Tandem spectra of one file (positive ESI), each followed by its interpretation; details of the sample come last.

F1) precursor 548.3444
67.0545 = 41 C5H7+
69.0700 = 28 C5H9+
81.0700 = 75 C6H9+
83.0856 = 25 C6H11+
85.0285 = 23 C4H5O2+
93.0700 = 23 C7H9+
95.0857 = 70 C7H11+
109.1013 = 50 C8H13+
121.1013 = 28
123.1170 = 33 C9H15+
133.1014 = 22 C10H13+
141.0184 = 59 C6H5O4+
161.1331 = 21 C12H17+
245.2266 = 70 C18H29+
250.1053 = 57
263.2372 = 100 C18H31O+
337.2737 = 57 C21H37O3+
379.2843 = 22 C23H39O4+ (loss of CH15NO6S)
Result: Best ion formula, uncertain: C24H54NO10S+. A better scan would help confirm this. Estimated probability 0.65. Observed at 6.6 min.
Possible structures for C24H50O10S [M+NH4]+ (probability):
CCCCCCCCCCCCOCCOCCOCCOCCOCCOCCOS(=O)(=O)O 41%
not listed 59%

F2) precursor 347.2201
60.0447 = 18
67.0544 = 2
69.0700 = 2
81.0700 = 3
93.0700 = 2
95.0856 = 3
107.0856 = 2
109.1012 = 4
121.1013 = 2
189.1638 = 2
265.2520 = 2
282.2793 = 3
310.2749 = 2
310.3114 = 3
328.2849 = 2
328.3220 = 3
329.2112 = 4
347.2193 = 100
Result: Best ion formula, uncertain: C19H32NaO4+. This ion alone may not settle the call. Observed at 6.6 min.

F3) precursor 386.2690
60.0447 = 16 C2H6NO+
81.0699 = 11 C6H9+
88.0758 = 12 C4H10NO+
95.0855 = 13 C7H11+
135.1170 = 9 C10H15+
170.1177 = 48 C9H16NO2+
173.1326 = 30 C13H17+
175.1481 = 13 C13H19+
191.1796 = 16 C14H23+ (loss of C10H13NO3)
196.0967 = 8 C10H14NO3+ (loss of C14H22)
196.1334 = 24 C11H18NO2+ (loss of C13H18O)
199.1483 = 10 C15H19+ (loss of C9H17NO3)
214.1076 = 100
300.2896 = 10
344.3159 = 19
368.2589 = 62 C24H34NO2+ (loss of H2O)
369.2617 = 10
386.2695 = 96 precursor
Result: Likely formula C24H35NO3 ([M+H]+, ion C24H36NO3+). Estimated probability 0.89. Observed at 6.5 min.

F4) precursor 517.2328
67.0544 = 2 C5H7+
69.0701 = 1 C5H9+
81.0700 = 3 C6H9+
95.0857 = 3 C7H11+
107.0857 = 1 C8H11+
109.1014 = 2 C8H13+
119.0858 = 1 C9H11+
121.1013 = 2
123.1168 = 2 C9H15+
161.1324 = 1 C12H17+
218.0790 = 1
245.2264 = 3 C18H29+
263.2373 = 3 C18H31O+
337.2729 = 2 C21H37O3+ (loss of C6H2ClNaO3)
377.2091 = 1
481.2563 = 22 C27H38NaO6+ (loss of HCl)
482.2591 = 3
517.2328 = 100 precursor
Result: Likely formula C27H39ClO6 ([M+Na]+, ion C27H39ClNaO6+). A better scan would help confirm this. Estimated probability 0.81. Observed at 6.6 min.

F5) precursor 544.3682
57.0702 = 10 C4H9+
69.0701 = 44 C5H9+
81.0700 = 9 C6H9+
83.0856 = 15 C6H11+
86.0965 = 29
88.0394 = 15
95.0857 = 9 C7H11+
104.1071 = 100
116.0344 = 8
134.0450 = 37
146.9819 = 59
175.1120 = 8 C12H15O+
237.0137 = 11
269.1904 = 9 C19H25O+
339.2894 = 22
393.3155 = 15
485.2644 = 67
486.2682 = 9
Result: Best ion formula, uncertain: C25H54NO11+. The call may need more than this one scan. Estimated probability 0.63. Observed at 6.6 min.

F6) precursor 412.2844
143.0856 = 9 C11H11+
170.1176 = 17 C9H16NO2+
182.1177 = 71 C10H16NO2+
196.0968 = 10 C10H14NO3+
196.1334 = 7 C11H18NO2+
213.1638 = 15 C16H21+ (loss of C10H17NO3)
214.1074 = 100
215.1108 = 7
217.1951 = 9 C16H25+ (loss of C10H13NO3)
224.1646 = 7 C13H22NO2+ (loss of C13H16O)
225.1638 = 10 C17H21+ (loss of C9H17NO3)
231.1743 = 9 C16H23O+ (loss of C10H15NO2)
253.1953 = 6 C19H25+ (loss of C7H13NO3)
271.2057 = 8 C19H27O+ (loss of C7H11NO2)
384.2900 = 8 C25H38NO2+ (loss of CO)
394.2739 = 27 C26H36NO2+ (loss of H2O)
395.2780 = 6
412.2840 = 59 precursor
Result: Composition C26H38NO3+; not identified further. Estimated probability 0.99. Observed at 6.5 min.

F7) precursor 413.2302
143.0858 = 1
163.0366 = 10 C7H8NaO3+
170.1176 = 2
182.1177 = 8
183.1212 = 1
196.0966 = 1
213.1639 = 1
214.1075 = 11
215.1107 = 2
225.1642 = 1
271.2061 = 1
273.1827 = 48 C16H26NaO2+ (loss of C7H8O3)
274.1859 = 6
394.2738 = 3
395.2772 = 1
413.2299 = 100 precursor
Result: Tentatively Tricycloalternarene D, CC(=O)COC(C)CCCC(C)C1=CCC2(C)OC3=C(CC12)C(=O)C(O)CC3 or a related isomer (C23H34O5, [M+Na]+). Estimated probability 0.50. Observed at 6.5 min.
Possible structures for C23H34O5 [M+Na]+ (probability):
Tricycloalternarene D, CC(=O)COC(C)CCCC(C)C1=CCC2(C)OC3=C(CC12)C(=O)C(O)CC3 42%
CC(=O)OCC(C)CCCC(C)C1=CCC2(C)OC3=C(CC12)C(=O)C(O)CC3 10%
not listed 48%

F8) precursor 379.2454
67.0544 = 9 C5H7+
69.0700 = 5 C5H9+
81.0700 = 13 C6H9+
93.0699 = 5 C7H9+
95.0856 = 11 C7H11+
99.0806 = 3 C6H11O+
107.0856 = 4 C8H11+
109.1013 = 8 C8H13+
119.0856 = 3 C9H11+
121.1012 = 5
123.1168 = 4 C9H15+
133.1012 = 3 C10H13+
163.1482 = 3 C12H19+
222.1854 = 5
240.9668 = 9
263.2371 = 4 C18H31O+ (loss of C2H5NaO4)
320.2584 = 28
379.2449 = 100 precursor
Result: Best ion formula, uncertain: C20H36NaO5+. A better scan would help confirm this. Estimated probability 0.84. Observed at 6.5 min.

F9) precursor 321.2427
62.0603 = 5
69.0700 = 3 C5H9+
71.0856 = 2 C5H11+
81.0699 = 4 C6H9+
93.0700 = 3 C7H9+
95.0856 = 5 C7H11+
99.0806 = 2 C6H11O+
107.0856 = 3 C8H11+
109.0648 = 2 C7H9O+
109.1012 = 2 C8H13+
119.0856 = 2 C9H11+
121.1013 = 4
123.0805 = 15 C8H11O+ (loss of C12H22O2)
179.1431 = 45 C12H19O+ (loss of C8H14O2)
180.1465 = 3
265.1800 = 17 C16H25O3+ (loss of C4H8)
303.2318 = 5 C20H31O2+ (loss of H2O)
321.2423 = 100 precursor
Result: Tentatively the lipid FA 20:4;O (C20H32O3, [M+H]+). Estimated probability 0.53. Observed at 6.6 min.

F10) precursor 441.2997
69.0700 = 43 C5H9+
81.0700 = 28 C6H9+
83.0856 = 25 C6H11+
89.0598 = 19
95.0856 = 59 C7H11+
99.0806 = 23 C6H11O+
107.0856 = 25 C8H11+
109.1013 = 52 C8H13+
121.1013 = 18
123.1170 = 18 C9H15+
135.1170 = 16 C10H15+
155.1067 = 20 C9H15O2+
173.0963 = 48 C12H13O+
191.1068 = 15 C12H15O2+
285.1849 = 16 C19H25O2+ (loss of C9H16O2)
405.2786 = 14 C28H37O2+ (loss of 2 H2O)
423.2887 = 31 C28H39O3+ (loss of H2O)
441.3016 = 100 precursor
Result: Likely formula C28H40O4 ([M+H]+, ion C28H41O4+). Estimated probability 0.80. Observed at 6.5 min.

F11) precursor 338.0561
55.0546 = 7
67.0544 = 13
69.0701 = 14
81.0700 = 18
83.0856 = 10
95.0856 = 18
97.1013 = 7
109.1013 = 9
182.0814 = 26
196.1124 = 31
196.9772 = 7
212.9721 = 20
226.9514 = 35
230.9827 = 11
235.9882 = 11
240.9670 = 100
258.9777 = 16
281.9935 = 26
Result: Reads as inorganic or metal-containing ion. A better scan would help confirm this. Estimated probability 0.78. Observed at 6.7 min.

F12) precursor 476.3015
101.0598 = 2
135.0805 = 22 C9H11O+
161.0961 = 3
173.0963 = 11 C12H13O+
191.1068 = 100 C12H15O2+ from *C(C)(C)c1ccc(OCC2CO2)cc1
192.1102 = 7
309.2062 = 7 C18H29O4+ from *C(C)(C)c1ccc(OCC(O)COCCOCCCC)cc1
323.1642 = 4
Result: [M+NH4]+ of C27H38O6, probably CCCCOCCOCC(O)COc1ccc(C(C)(C)c2ccc(OCC3CO3)cc2)cc1. Estimated probability 0.78. Observed at 6.7 min.
Possible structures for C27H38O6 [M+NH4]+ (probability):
CCCCOCCOCC(O)COc1ccc(C(C)(C)c2ccc(OCC3CO3)cc2)cc1 78%
not listed 22%

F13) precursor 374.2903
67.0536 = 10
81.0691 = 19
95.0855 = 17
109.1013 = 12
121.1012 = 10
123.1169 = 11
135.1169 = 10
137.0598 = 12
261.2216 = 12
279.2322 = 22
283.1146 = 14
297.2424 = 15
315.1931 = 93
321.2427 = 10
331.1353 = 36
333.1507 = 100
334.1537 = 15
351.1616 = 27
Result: Likely formula C20H36O5 ([M+NH4]+, ion C20H40NO5+). Some main peaks are unassigned, so the spectrum may be mixed. Observed at 6.5 min.

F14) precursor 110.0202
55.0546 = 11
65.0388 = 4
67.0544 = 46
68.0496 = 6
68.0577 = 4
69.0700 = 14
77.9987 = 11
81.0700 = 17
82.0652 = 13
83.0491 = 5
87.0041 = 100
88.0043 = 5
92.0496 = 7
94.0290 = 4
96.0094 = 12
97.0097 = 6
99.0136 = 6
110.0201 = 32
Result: Unassigned. Observed at 6.6 min.

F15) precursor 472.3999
60.0447 = 85 C2H6NO+
69.0701 = 3
74.0601 = 4 C3H8NO+
81.0700 = 3
95.0856 = 4 C7H11+
109.1013 = 3
198.1491 = 12 C11H20NO2+
216.1596 = 67 C11H22NO3+
217.1629 = 4
252.2686 = 3
264.2686 = 4 C18H34N+
270.2795 = 5 C17H36NO+
282.2793 = 34 C18H36NO+ (loss of C9H18O4)
283.2829 = 4
300.2898 = 44 C18H38NO2+ (loss of C9H16O3)
301.2932 = 5
454.3893 = 6 C27H52NO4+ (loss of H2O)
472.3999 = 100 precursor
Result: Tentatively the lipid Cer 27:1;O4 (C27H53NO5, [M+H]+). Estimated probability 0.68. Observed at 6.7 min.

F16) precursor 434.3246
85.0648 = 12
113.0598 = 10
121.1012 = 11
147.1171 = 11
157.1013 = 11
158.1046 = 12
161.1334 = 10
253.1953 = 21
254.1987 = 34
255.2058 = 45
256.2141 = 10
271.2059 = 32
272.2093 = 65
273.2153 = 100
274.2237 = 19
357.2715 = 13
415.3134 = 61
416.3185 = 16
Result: Fragments with one fitting formula: 157.1013 C12H13+, 147.1171 C11H15+, 113.0598 C6H9O2+, 85.0648 C5H9O+. Observed at 6.6 min.

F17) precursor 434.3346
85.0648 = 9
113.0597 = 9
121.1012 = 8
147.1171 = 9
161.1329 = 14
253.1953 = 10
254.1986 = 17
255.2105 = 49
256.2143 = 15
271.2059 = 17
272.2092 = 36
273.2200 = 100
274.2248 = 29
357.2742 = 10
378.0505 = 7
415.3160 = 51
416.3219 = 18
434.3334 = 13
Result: Fragments with one fitting formula: 161.1329 C12H17+, 147.1171 C11H15+, 113.0597 C6H9O2+, 85.0648 C5H9O+. Observed at 6.7 min.

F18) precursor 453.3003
55.0546 = 11 C4H7+
81.0700 = 9 C6H9+
85.0649 = 100 C5H9O+
95.0856 = 9 C7H11+
99.0805 = 10 C6H11O+
109.1013 = 22 C8H13+
155.1068 = 9 C9H15O2+
173.0962 = 14 C12H13O+
203.1067 = 9 C13H15O2+
267.1746 = 11 C19H23O+ (loss of C10H18O3)
273.1830 = 8
297.1852 = 11 C20H25O2+ (loss of C9H16O2)
298.1926 = 23 C20H26O2+•
299.1999 = 11 C20H27O2+ (loss of C9H14O2)
313.2740 = 11
413.2294 = 26
435.2940 = 9
453.3004 = 94 precursor
Result: Best ion formula, uncertain: C29H41O4+. Estimated probability 0.59. Observed at 6.6 min.

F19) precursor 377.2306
69.0701 = 3 C5H9+
81.0701 = 2 C6H9+
83.0855 = 1 C6H11+
95.0856 = 1 C7H11+
109.1013 = 1 C8H13+
157.1013 = 1 C12H13+
177.0891 = 2 C9H14NaO2+
207.0997 = 1 C10H16NaO3+ (loss of C10H18O2)
261.1462 = 2 C14H22NaO3+ (loss of C6H12O2)
279.1570 = 12 C14H24NaO4+ (loss of C6H10O)
280.1613 = 1
313.1789 = 2
317.2102 = 3
335.1900 = 2
336.1931 = 2
337.2052 = 7
355.2165 = 1
377.2302 = 100 precursor
Result: Likely formula C20H34O5 ([M+Na]+, ion C20H34NaO5+). Estimated probability 0.89. Observed at 6.6 min.
Possible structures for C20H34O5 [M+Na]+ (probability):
CCC1OC(=O)C(C)=CC(C)C(O)C(C)CCC(=O)C(C)C(O)C1C 7%
CCC1OC(=O)C(C)C(O)C(C)C(O)C(C)CCC(=O)C(C)=CC1C 6%
not listed 87%

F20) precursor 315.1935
57.0702 = 1 C4H9+
60.0447 = 1
69.0702 = 1 C5H9+
71.0859 = 1 C5H11+
81.0700 = 1 C6H9+
95.0858 = 1 C7H11+
102.0916 = 1
105.0336 = 1 C7H5O+
109.1014 = 1 C8H13+
121.0650 = 1 C8H9O+ (loss of C10H19NaO2)
123.1170 = 1 C9H15+ (loss of C9H13NaO3)
149.0599 = 7 C9H9O2+ (loss of C9H19NaO)
173.1327 = 1 C13H17+ (loss of C5H11NaO3)
213.1640 = 1 C16H21+ (loss of C2H7NaO3)
216.1230 = 1
273.0768 = 1
274.0791 = 1
315.1933 = 100 precursor
Result: Likely formula C18H28O3 ([M+Na]+, ion C18H28NaO3+). Estimated probability 0.78. Observed at 6.6 min.

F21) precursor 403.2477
67.0544 = 15 C5H7+
81.0700 = 14 C6H9+
95.0492 = 36 C6H7O+
109.1013 = 100 C8H13+
119.0857 = 14 C9H11+
123.0442 = 36 C7H7O2+
133.1013 = 15 C10H13+
145.1013 = 17 C11H13+
147.1170 = 17 C11H15+
155.0704 = 27 C8H11O3+
187.1484 = 20 C14H19+
189.1640 = 21 C14H21+
235.1328 = 22 C14H19O3+ (loss of C10H16O2)
293.1902 = 17 C21H25O+ (loss of C3H10O4)
311.2010 = 16 C21H27O2+ (loss of C3H8O3)
325.2163 = 16 C22H29O2+ (loss of C2H6O3)
343.2265 = 59 C22H31O3+ (loss of C2H4O2)
344.2586 = 51
Result: Likely formula C24H34O5 ([M+H]+, ion C24H35O5+). Estimated probability 0.79. Observed at 6.6 min.

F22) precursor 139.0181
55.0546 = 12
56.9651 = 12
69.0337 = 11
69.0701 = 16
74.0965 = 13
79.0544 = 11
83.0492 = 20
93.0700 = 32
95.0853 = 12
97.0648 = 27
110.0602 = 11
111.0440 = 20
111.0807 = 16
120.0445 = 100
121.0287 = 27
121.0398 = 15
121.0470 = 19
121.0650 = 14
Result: Reads as calcium adduct ion (CaC4H7N2O+). A better scan would help confirm this. Estimated probability 0.77. Observed at 6.7 min.

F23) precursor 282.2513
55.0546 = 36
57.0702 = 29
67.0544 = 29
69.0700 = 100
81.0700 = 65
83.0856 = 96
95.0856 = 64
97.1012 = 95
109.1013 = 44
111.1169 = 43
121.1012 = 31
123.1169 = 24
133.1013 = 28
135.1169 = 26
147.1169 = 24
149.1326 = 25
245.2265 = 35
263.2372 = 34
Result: Best ion formula, uncertain: C18H33O2+. What was isolated is the M+1 isotope of that ion. Estimated probability 0.88. Observed at 6.6 min.

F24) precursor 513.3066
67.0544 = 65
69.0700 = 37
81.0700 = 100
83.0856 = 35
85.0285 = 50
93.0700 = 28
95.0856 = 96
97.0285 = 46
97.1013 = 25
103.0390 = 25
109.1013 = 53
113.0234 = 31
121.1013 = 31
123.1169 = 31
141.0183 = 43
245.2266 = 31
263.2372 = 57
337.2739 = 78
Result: Ranked ion formulas (unconfirmed): C27H45O9+ 0.75. Under C27H45O9+: assigned ions: 337.2739 C21H37O3+, 263.2372 C18H31O+, 245.2266 C18H29+, 141.0183 C6H5O4+, 123.1169 C9H15+, 113.0234 C5H5O3+, 109.1013 C8H13+, 103.0390 C4H7O3+, 97.1013 C7H13+, 97.0285 C5H5O2+, 95.0856 C7H11+, 93.0700 C7H9+, 85.0285 C4H5O2+, 83.0856 C6H11+, 81.0700 C6H9+, 69.0700 C5H9+, 67.0544 C5H7+. Neutral losses: C6H8O6 to 337.2739. Observed at 6.5 min.

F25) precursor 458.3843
60.0447 = 100 C2H6NO+
69.0701 = 5 C5H9+
81.0700 = 6 C6H9+
83.0856 = 5 C6H11+
95.0856 = 7 C7H11+
97.1012 = 4 C7H13+
173.0963 = 5 C12H13O+
184.1334 = 11 C10H18NO2+
191.1069 = 23 C12H15O2+
202.1440 = 66 C10H20NO3+
264.2689 = 4 C18H34N+ (loss of C8H18O5)
270.2796 = 6 C17H36NO+ (loss of C9H16O4)
282.2793 = 37 C18H36NO+ (loss of C8H16O4)
296.0657 = 17
300.2898 = 48 C18H38NO2+ (loss of C8H14O3)
301.2933 = 5
440.3735 = 6 C26H50NO4+ (loss of H2O)
458.3843 = 90 precursor
Result: Tentatively the lipid Cer 26:0;O5 (C26H53NO6, [M+H-H2O]+). Estimated probability 0.56. Observed at 6.5 min.

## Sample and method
Sample origin: Alternaria
Acquired on: Q Exactive
Time: 3 weeks
Material: fungal culture extract
Method: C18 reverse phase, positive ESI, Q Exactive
Extract: ethyl acetate
Dataset: Chemical and Genetic Fungal Diversity
Repository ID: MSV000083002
